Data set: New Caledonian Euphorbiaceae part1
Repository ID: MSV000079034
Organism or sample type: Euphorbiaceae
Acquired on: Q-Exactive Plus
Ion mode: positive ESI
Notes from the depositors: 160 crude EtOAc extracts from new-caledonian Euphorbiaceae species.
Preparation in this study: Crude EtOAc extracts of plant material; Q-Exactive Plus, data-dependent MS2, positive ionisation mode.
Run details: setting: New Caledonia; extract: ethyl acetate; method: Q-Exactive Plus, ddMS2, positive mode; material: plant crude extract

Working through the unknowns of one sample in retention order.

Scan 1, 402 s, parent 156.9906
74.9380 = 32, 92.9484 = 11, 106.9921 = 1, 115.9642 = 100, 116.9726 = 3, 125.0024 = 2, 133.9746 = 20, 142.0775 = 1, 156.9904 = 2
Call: Reads as inorganic or metal-containing ion. Confidence 0.80.

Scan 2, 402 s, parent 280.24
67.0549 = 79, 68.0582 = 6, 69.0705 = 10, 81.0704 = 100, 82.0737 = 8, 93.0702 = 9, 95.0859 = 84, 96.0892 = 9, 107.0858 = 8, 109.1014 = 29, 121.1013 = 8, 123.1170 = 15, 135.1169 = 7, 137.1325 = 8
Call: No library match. Formula: undetermined. Small ions: 123.1170 C9H15+, 109.1014 C8H13+, 107.0858 C8H11+, 95.0859 C7H11+, 93.0702 C7H9+, 81.0704 C6H9+, 69.0705 C5H9+, 67.0549 C5H7+.

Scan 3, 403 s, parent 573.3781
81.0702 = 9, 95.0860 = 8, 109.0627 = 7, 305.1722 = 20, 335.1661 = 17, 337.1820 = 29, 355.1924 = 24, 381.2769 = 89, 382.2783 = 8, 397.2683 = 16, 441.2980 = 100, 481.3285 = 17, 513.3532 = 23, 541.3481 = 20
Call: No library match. Formula: undetermined. Small ions: 95.0860 C7H11+, 81.0702 C6H9+.

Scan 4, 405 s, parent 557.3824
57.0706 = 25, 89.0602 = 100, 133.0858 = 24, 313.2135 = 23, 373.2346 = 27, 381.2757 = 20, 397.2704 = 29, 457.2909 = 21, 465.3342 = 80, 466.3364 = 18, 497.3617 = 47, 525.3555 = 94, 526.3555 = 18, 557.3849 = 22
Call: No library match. Formula: undetermined. Small ions: 89.0602 C4H9O2+, 57.0706 C4H9+.

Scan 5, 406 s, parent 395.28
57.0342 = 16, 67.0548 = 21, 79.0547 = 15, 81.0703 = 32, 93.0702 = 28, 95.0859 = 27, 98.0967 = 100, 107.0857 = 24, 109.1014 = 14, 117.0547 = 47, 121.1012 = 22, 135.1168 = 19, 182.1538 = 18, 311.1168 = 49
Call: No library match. Formula: undetermined. Small ions: 117.0547 C5H9O3+, 107.0857 C8H11+, 98.0967 C6H12N+, 95.0859 C7H11+, 93.0702 C7H9+, 81.0703 C6H9+, 67.0548 C5H7+, 57.0342 C3H5O+.

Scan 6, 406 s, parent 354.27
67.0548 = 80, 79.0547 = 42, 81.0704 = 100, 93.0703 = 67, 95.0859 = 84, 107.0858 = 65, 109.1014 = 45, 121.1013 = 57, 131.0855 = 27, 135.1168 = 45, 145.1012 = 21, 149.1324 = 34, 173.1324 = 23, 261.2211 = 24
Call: A weak lead: MG 18:3, C21H36O4, [M+H]+. The selected precursor is its M+1 isotope peak. Confidence 0.59.

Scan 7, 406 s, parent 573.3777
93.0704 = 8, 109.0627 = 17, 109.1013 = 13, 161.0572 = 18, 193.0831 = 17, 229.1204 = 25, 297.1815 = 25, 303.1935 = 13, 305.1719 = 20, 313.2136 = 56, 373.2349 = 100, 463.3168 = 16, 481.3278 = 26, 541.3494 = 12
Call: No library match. Formula: undetermined. Small ions: 109.1013 C8H13+, 93.0704 C7H9+.

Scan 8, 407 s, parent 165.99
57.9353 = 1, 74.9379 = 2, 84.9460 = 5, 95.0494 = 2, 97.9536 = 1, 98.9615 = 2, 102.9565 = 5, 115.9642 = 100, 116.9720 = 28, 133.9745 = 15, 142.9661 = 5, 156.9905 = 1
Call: Reads as inorganic or metal-containing ion. Confidence 0.80.
